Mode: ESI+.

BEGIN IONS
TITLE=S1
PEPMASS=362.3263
57.0709 5 C4H9+
58.0661 2 C3H8N+
70.0660 16 C4H8N+
71.0865 2 C5H11+
72.0814 1
84.0814 1
85.1017 1
86.0972 2 C5H12N+
88.0764 7 C4H10NO+
102.0919 4 C5H12NO+
132.1021 7 C6H14NO2+
146.1176 7 C7H16NO2+
212.2377 2 C14H30N+
238.2532 1
256.2637 17 C16H34NO+
300.2898 35 C18H38NO2+
344.3172 1
362.3265 100 C20H44NO4+ (precursor)
END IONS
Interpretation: Tentatively CCCCCCCCCCCCN(CCOCCO)CCOCCO or a related isomer (C20H43NO4, [M+H]+). Class: Organonitrogen compounds. Energy setting: 27.5.
Possible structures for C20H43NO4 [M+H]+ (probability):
CCCCCCCCCCCCN(CCOCCO)CCOCCO, p=0.56
other, p=0.44

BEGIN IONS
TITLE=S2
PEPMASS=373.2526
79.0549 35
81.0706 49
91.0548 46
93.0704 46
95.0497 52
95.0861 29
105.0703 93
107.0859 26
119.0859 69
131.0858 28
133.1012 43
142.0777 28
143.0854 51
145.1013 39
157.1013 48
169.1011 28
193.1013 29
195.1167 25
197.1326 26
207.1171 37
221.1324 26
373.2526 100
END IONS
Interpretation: Candidate ion formulas, none certain: C27H33O+ (score 0.85, explains 86%). If C27H33O+: fragments: 221.1324 C17H17+, 207.1171 C16H15+, 197.1326 C15H17+, 195.1167 C15H15+, 193.1013 C15H13+, 169.1011 C13H13+, 157.1013 C12H13+, 145.1013 C11H13+, 143.0854 C11H11+, 133.1012 C10H13+, 131.0858 C10H11+, 119.0859 C9H11+, 107.0859 C8H11+, 105.0703 C8H9+, 95.0861 C7H11+, 95.0497 C6H7O+, 93.0704 C7H9+, 91.0548 C7H7+, 81.0706 C6H9+, 79.0549 C6H7+. Energy setting: 27.5.

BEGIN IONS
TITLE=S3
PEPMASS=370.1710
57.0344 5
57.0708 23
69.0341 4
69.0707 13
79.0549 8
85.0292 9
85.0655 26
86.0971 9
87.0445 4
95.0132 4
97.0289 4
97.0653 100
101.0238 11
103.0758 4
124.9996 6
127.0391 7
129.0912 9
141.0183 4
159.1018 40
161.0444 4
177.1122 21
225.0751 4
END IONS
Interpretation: Candidate ion formulas, none certain: C14H28NO10+ (score 0.83, explains 78%). If C14H28NO10+: main product ions: 177.1122 C8H17O4+, 161.0444 C6H9O5+, 159.1018 C8H15O3+, 141.0183 C6H5O4+, 129.0912 C7H13O2+, 127.0391 C6H7O3+, 101.0238 C4H5O3+, 97.0653 C6H9O+, 85.0655 C5H9O+, 85.0292 C4H5O2+, 79.0549 C6H7+, 69.0707 C5H9+, 69.0341 C4H5O+, 57.0708 C4H9+, 57.0344 C3H5O+. Energy setting: 27.5.

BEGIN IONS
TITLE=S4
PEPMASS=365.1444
57.0344 57 C3H5O+
57.0708 77 C4H9+
69.0344 19 C4H5O+
71.0136 31 C3H3O2+
73.0292 43 C3H5O2+
75.0448 24 C3H7O2+
85.0291 69 C4H5O2+
87.0447 31 C4H7O2+
87.0811 18 C5H11O+
95.0133 11 C5H3O2+
97.0290 36 C5H5O2+
99.0083 13 C4H3O3+
99.0448 11 C5H7O2+
113.0238 40 C5H5O3+
117.0550 13 C5H9O3+
129.0547 19 C6H9O3+
131.0342 15 C5H7O4+
141.0182 27 C6H5O4+
189.1122 100 C9H17O4+
203.0533 11
231.1226 15 C11H19O5+
245.0654 14
END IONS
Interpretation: Tentative composition C15H25O10+. Energy setting: 27.5.

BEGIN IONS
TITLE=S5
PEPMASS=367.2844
55.0551 11 C4H7+
67.0552 15 C5H7+
69.0707 19 C5H9+
71.0863 12 C5H11+
79.0550 8 C6H7+
81.0706 23 C6H9+
93.0704 11 C7H9+
95.0861 21 C7H11+
99.0810 13 C6H11O+
105.0703 8 C8H9+
107.0859 11 C8H11+
109.1016 10 C8H13+
119.0856 9 C9H11+
123.0807 25 C8H11O+
133.1013 10 C10H13+
179.1432 31 C12H19O+
251.2005 9 C16H27O2+
293.2113 11 C18H29O3+
303.2689 12 C21H35O+
331.2631 45
349.2737 100
367.2879 8 C22H39O4+ (precursor)
END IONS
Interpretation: Likely formula C22H38O4 ([M+H]+, ion C22H39O4+). Energy setting: 27.5.

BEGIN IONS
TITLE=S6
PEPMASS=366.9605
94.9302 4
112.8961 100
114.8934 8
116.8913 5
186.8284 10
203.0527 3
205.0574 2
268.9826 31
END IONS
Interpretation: Likely inorganic or metal-containing ion. Energy setting: 27.5.

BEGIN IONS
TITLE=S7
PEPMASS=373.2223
55.0551 10 C4H7+
67.0551 15 C5H7+
69.0342 10 C4H5O+
69.0707 15 C5H9+
81.0706 24 C6H9+
85.0291 8 C4H5O2+
93.0703 10 C7H9+
95.0861 34 C7H11+
105.0705 9 C8H9+
107.0860 23 C8H11+
109.0651 11 C7H9O+
109.1016 100 C8H13+
119.0858 40 C9H11+
121.1014 15 C9H13+
123.0806 12 C8H11O+
133.1013 22 C10H13+
135.1170 93 C10H15+
137.0959 16 C9H13O+
151.1482 11 C11H19+
175.1483 40 C13H19+
193.1589 72 C13H21O+
211.1694 68 C13H23O2+
END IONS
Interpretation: Likely formula C19H32O7 ([M+H]+, ion C19H33O7+). Class: Fatty Acyls. Energy setting: 27.5.
Possible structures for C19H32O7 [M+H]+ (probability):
CC1=CC(=O)CC(C)(C)C1CCC(C)OC1OC(CO)C(O)C(O)C1O, p=0.12
other, p=0.88

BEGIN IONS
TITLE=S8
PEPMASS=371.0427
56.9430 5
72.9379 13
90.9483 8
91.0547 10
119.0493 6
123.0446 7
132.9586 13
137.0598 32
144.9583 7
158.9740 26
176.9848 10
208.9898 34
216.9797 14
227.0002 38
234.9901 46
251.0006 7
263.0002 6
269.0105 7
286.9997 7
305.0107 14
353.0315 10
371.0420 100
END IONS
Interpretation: Likely iron adduct ion: FeC14H19O8+. Energy setting: 27.5.

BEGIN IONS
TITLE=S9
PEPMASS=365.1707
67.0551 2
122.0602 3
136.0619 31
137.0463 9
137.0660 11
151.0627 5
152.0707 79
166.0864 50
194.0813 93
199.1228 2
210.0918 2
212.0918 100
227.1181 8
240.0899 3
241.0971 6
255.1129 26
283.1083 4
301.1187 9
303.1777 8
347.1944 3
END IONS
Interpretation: Candidate ion formulas, none certain: C18H25N2O6+ (score 0.60, explains 65%). Top candidate: [M+H]+ of C18H24N2O6. If C18H25N2O6+: main product ions: 301.1187 C16H17N2O4+, 255.1129 C15H15N2O2+, 227.1181 C14H15N2O+, 212.0918 C10H14NO4+, 194.0813 C10H12NO3+, 166.0864 C9H12NO2+, 152.0707 C8H10NO2+, 136.0619 C4H10NO4+. Energy setting: 27.5.

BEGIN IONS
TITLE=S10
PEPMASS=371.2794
55.0551 28 C4H7+
67.0552 25 C5H7+
69.0707 77 C5H9+
79.0550 16 C6H7+
81.0706 100 C6H9+
93.0705 28 C7H9+
95.0861 57 C7H11+
97.0653 20 C6H9O+
97.1018 46 C7H13+
105.0704 17 C8H9+
107.0860 27 C8H11+
109.1016 29 C8H13+
111.0807 20 C7H11O+
111.1173 28 C8H15+
121.1014 28 C9H13+
123.1171 66 C9H15+
135.1169 17 C10H15+
139.1118 51 C9H15O+
147.1170 17 C11H15+
171.1381 54 C10H19O2+
303.2315 21
335.2582 48 C21H35O3+
END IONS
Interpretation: Composition C21H39O5+; not identified further. Energy setting: 27.5.

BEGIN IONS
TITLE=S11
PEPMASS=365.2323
55.0551 32 C4H7+
57.0344 19 C3H5O+
67.0551 45 C5H7+
69.0707 54 C5H9+
79.0549 40 C6H7+
81.0706 34 C6H9+
91.0548 23 C7H7+
93.0705 24 C7H9+
95.0498 14 C6H7O+
95.0861 18 C7H11+
97.0289 14 C5H5O2+
97.1017 20 C7H13+
105.0704 17 C8H9+
107.0495 18 C7H7O+
107.0860 25 C8H11+
109.1017 18 C8H13+
119.0859 17 C9H11+
125.0965 16 C8H13O+
223.1327 22 C13H19O3+
273.1851 24 C18H25O2+
291.1955 100
365.2323 70 C21H33O5+ (precursor)
END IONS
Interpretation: Composition C21H33O5+; not identified further. Energy setting: 27.5.

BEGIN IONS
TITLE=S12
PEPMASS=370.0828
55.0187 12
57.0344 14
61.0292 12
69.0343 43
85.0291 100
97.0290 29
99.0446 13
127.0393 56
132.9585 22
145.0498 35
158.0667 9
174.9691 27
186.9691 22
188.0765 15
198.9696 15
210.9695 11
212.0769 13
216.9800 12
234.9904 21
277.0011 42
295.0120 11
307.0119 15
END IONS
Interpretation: Fragments with one fitting formula: 127.0393 C6H7O3+, 99.0446 C5H7O2+, 97.0290 C5H5O2+, 85.0291 C4H5O2+. Energy setting: 27.5.

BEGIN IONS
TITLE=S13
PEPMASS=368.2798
55.0551 48 C4H7+
57.0708 34 C4H9+
67.0550 79 C5H7+
70.0502 100
79.0546 57 C6H7+
81.0706 56 C6H9+
91.0546 69 C7H7+
93.0706 71 C7H9+
95.0499 53 C6H7O+
95.0859 75 C7H11+
105.0703 94 C8H9+
108.0898 33
109.1015 50 C8H13+
119.0858 66 C9H11+
120.0891 50
121.1009 35 C9H13+
131.0862 52 C10H11+
133.1017 33 C10H13+
145.1010 48 C11H13+
158.1076 31
162.0989 30
327.0758 34
END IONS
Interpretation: Composition C21H38NO4+; not identified further. Energy setting: 27.5.
Possible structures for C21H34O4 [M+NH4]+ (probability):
Tetrahydrodeoxycortisol, CC12CCC(O)CC1CCC1C2CCC2(C)C1CCC2(O)C(=O)CO, p=0.17
Isocarbacyclin, CCCCCC(O)C=CC1C(O)CC2C=C(CCCCC(=O)O)CC21, p=0.07
other, p=0.76

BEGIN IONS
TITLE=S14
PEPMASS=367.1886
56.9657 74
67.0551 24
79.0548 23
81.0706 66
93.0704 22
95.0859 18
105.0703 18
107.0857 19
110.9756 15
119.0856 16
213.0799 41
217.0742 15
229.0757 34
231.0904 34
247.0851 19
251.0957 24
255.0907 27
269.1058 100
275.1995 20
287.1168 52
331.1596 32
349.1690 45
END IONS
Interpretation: Likely metal adduct ion. Energy setting: 27.5.

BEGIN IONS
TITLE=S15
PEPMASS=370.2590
55.0550 15 C4H7+
60.0452 28 C2H6NO+
62.0608 14 C2H8NO+
67.0551 28 C5H7+
69.0708 25 C5H9+
79.0550 24 C6H7+
81.0707 30 C6H9+
91.0548 30 C7H7+
93.0704 26 C7H9+
95.0860 25 C7H11+
105.0704 29 C8H9+
107.0857 22 C8H11+
119.0859 57 C9H11+
121.1015 14 C9H13+
133.1014 20 C10H13+
135.0806 12 C9H11O+
145.1011 13 C11H13+
147.1168 12 C11H15+
275.2004 54
292.2266 35
334.2372 15
352.2482 100
END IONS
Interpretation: Composition C20H36NO5+; not identified further. Energy setting: 27.5.

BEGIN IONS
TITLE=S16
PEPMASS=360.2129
69.0344 11 C4H5O+
72.0816 98 C4H10N+
81.0343 15 C5H5O+
84.0451 44 C4H6NO+
85.0291 34 C4H5O2+
86.0971 100 C5H12N+
97.0290 12 C5H5O2+
102.0555 29 C4H8NO2+
118.0866 17 C5H12NO2+
127.0394 26 C6H7O3+
132.1021 57 C6H14NO2+
138.0914 15 C8H12NO+
145.0498 22 C6H9O4+
156.1023 10 C8H14NO2+
183.1131 42 C9H15N2O2+
193.1227 15 C12H17O2+
201.1236 44 C9H17N2O3+
211.1081 15 C10H15N2O3+
215.1394 15 C10H19N2O3+
229.1186 19 C10H17N2O4+
243.1344 10 C11H19N2O4+
285.1704 8 C15H25O5+
END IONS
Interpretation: Tentatively Glu-Val-Leu, CC(C)CC(NC(=O)C(NC(=O)C(N)CCC(=O)O)C(C)C)C(=O)O or a related isomer (C16H29N3O6, [M+H]+). Energy setting: 27.5.
Possible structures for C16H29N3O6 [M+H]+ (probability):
Glu-Val-Leu, CC(C)CC(NC(=O)C(NC(=O)C(N)CCC(=O)O)C(C)C)C(=O)O, p=0.36
Glu-Val-Ile, CCC(C)C(NC(=O)C(NC(=O)C(N)CCC(=O)O)C(C)C)C(=O)O, p=0.05
other, p=0.59

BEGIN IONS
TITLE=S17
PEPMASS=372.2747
56.9656 30
57.0344 15 C3H5O+
67.0552 32 C5H7+
69.0708 20 C5H9+
79.0552 30 C6H7+
81.0344 33 C5H5O+
81.0706 22 C6H9+
83.0863 15 C6H11+
85.0291 16 C4H5O2+
91.0547 14 C7H7+
93.0705 19 C7H9+
95.0497 20 C6H7O+
97.0654 100 C6H9O+
105.0704 15 C8H9+
255.0910 21
259.0994 17
267.0905 38
283.0851 30
285.1011 34
291.1959 21 C18H27O3+
301.0950 29
347.1430 36
END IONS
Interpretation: Tentative composition C20H38NO5+. Energy setting: 27.5.

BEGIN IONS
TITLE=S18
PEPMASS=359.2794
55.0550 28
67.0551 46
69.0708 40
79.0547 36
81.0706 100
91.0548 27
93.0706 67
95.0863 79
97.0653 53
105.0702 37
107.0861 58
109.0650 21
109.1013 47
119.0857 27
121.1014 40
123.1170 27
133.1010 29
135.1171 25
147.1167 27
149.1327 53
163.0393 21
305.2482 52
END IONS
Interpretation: Mass differences fit 3 H2O to 305.2482. Fragments with one fitting formula: 149.1327 C11H17+, 135.1171 C10H15+, 123.1170 C9H15+, 121.1014 C9H13+, 119.0857 C9H11+, 109.1013 C8H13+, 109.0650 C7H9O+, 107.0861 C8H11+, 105.0702 C8H9+, 97.0653 C6H9O+, 95.0863 C7H11+, 93.0706 C7H9+, 91.0548 C7H7+, 81.0706 C6H9+, 79.0547 C6H7+. Possible markers: 91.0548 (benzyl or tropylium). Energy setting: 27.5.

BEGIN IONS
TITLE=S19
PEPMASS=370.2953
67.0549 98 C5H7+
84.0812 99 C5H10N+
93.0708 88 C7H9+
211.1124 100
END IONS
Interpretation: Composition C21H40NO4+; not identified further. Energy setting: 27.5.

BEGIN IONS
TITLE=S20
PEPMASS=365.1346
136.0620 7
175.0871 5 C10H11N2O+
176.0710 7 C10H10NO2+
199.0877 6 C12H11N2O+
203.0818 15 C11H11N2O2+
213.1022 5 C13H13N2O+
217.0980 13 C12H13N2O2+
227.0818 16 C13H11N2O2+
241.0972 10 C14H13N2O2+
242.0809 4
245.0925 43 C13H13N2O3+
259.1081 12 C14H15N2O3+
263.1030 23 C13H15N2O4+
269.0929 4 C15H13N2O3+
273.0877 4 C14H13N2O4+
287.1031 20 C15H15N2O4+
291.0981 5 C14H15N2O5+
305.1134 73 C15H17N2O5+
315.0971 4
323.1241 21 C15H19N2O6+
333.1082 20
365.1359 100 C17H21N2O7+ (precursor)
END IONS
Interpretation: Likely formula C17H20N2O7 ([M+H]+, ion C17H21N2O7+). Energy setting: 27.5.

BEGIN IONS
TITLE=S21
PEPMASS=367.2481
55.0546 18 C4H7+
57.0338 6 C3H5O+
67.0551 15 C5H7+
69.0707 14 C5H9+
71.0863 36 C5H11+
79.0549 13 C6H7+
81.0342 8 C5H5O+
81.0705 13 C6H9+
83.0861 8 C6H11+
91.0548 6 C7H7+
93.0704 8 C7H9+
95.0497 5 C6H7O+
95.0861 8 C7H11+
97.1017 9 C7H13+
99.0810 27 C6H11O+
107.0860 8 C8H11+
109.1016 6 C8H13+
125.0964 8 C8H13O+
189.1123 6 C9H17O4+
275.2007 10 C18H27O2+
293.2111 100
367.2484 42 C21H35O5+ (precursor)
END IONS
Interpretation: Composition C21H35O5+; not identified further. Energy setting: 27.5.

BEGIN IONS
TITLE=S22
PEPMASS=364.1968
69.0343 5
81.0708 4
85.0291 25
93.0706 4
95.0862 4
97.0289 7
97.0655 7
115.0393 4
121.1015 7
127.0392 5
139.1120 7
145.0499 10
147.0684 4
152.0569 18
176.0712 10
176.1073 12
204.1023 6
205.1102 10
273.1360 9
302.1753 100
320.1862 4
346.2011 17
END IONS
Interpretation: Fragments with one fitting formula: 145.0499 C6H9O4+, 139.1120 C9H15O+, 127.0392 C6H7O3+, 121.1015 C9H13+, 97.0655 C6H9O+, 97.0289 C5H5O2+, 85.0291 C4H5O2+. Energy setting: 27.5.

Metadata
Source given for the study: Canna indica
Acquired on: Q Exactive
Data set: Reference metabolome of Canna indica, several tissues, redundant spectra removed
